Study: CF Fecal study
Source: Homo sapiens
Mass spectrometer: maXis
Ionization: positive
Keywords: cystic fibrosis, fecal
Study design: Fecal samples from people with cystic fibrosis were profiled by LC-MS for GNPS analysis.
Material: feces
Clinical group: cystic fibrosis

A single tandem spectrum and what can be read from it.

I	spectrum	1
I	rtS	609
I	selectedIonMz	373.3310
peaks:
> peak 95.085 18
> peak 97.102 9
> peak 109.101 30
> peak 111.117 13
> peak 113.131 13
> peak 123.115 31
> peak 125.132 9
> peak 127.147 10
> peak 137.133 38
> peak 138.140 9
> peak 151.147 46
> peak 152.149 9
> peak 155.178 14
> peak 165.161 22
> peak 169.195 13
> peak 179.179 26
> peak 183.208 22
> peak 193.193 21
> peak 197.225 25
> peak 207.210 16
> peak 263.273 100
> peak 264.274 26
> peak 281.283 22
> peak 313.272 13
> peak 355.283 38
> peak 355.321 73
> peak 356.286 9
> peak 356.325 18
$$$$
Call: Tentatively the lipid MG 19:0 (C22H44O4, [M+H]+).
Peak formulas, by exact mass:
  95.085: C7H11+
  97.102: C7H13+
  109.101: C8H13+
  111.117: C8H15+
  125.132: C9H17+
  127.147: C9H19+
  137.133: C10H17+
  151.147: C11H19+
  155.178: C11H23+
  169.195: C12H25+
  179.179: C13H23+
  263.273: C19H35+
  281.283: C19H37O+
  313.272: C19H37O3+
  355.321: C22H43O3+
